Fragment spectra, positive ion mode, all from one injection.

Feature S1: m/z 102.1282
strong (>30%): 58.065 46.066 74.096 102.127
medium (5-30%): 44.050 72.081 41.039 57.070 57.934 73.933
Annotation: Fragments: 74.096 C4H12N+, 58.065 C3H8N+, 46.066 C2H8N+, 44.050 C2H6N+. [M+H]+ of C6H15N, probably Triethylamine, CCN(CC)CC. Likely class: Organonitrogen compounds. (p = 0.80).
Chance of each structure for C6H15N [M+H]+: Triethylamine, CCN(CC)CC, p=80% | not listed, p=20%

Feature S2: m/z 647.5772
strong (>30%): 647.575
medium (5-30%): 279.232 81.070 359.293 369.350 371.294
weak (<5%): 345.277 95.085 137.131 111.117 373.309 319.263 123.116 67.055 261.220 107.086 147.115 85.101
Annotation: Fragments: 359.293 C24H39O2+, 279.232 C18H31O2+, 81.070 C6H9+. Tentatively the lipid CE 18:3 (C45H74O2, [M+H]+). (p = 0.67).

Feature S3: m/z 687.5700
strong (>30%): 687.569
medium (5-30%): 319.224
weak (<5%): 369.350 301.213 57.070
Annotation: Tentative composition C45H76NaO3+. This scan alone may not settle the call. (p = 0.72).

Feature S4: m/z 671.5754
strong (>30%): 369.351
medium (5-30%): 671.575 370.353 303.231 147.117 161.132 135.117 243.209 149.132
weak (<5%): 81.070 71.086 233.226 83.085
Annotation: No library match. Ranked ion formulas (unconfirmed): C45H76NaO2+ 0.27. Low-mass fragments fit 161.132 C12H17+, 147.117 C11H15+, 135.117 C10H15+.

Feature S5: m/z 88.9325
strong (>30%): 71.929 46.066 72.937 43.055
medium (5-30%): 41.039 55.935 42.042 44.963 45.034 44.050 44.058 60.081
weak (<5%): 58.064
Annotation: Likely iron adduct ion: FeHO2+. (p = 0.97).

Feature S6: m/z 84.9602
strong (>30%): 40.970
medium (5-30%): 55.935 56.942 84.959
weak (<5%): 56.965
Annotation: Likely inorganic or metal-containing ion. (p = 0.80).

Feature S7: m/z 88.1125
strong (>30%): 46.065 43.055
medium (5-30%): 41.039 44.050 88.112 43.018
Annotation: Fragments: 46.065 C2H8N+, 44.050 C2H6N+, 43.055 C3H7+, 41.039 C3H5+. C5H14N+; most likely C5H13N as [M+H]+. No structure assigned. Likely class: Organonitrogen compounds. (p = 0.89).
Chance of each structure for C5H13N [M+H]+: N-ethylpropan-1-amine, CCCNCC, p=16% | N,N-dimethylpropan-1-amine, CCCN(C)C, p=8% | N-ethylpropan-2-amine, CCNC(C)C, p=4% | methanidyl-methyl-propan-2-ylazanium, [CH2-][NH+](C)C(C)C, p=3% | not listed, p=69%

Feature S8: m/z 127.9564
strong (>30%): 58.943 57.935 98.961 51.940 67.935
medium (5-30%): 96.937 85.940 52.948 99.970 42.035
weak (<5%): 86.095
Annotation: Likely inorganic or metal-containing ion. (p = 0.80).

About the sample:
Organism: Homo sapiens
Mass spectrometer: 6545 Q-TOF LC/MS
Sample metadata: dose: 10 uL injection
Title: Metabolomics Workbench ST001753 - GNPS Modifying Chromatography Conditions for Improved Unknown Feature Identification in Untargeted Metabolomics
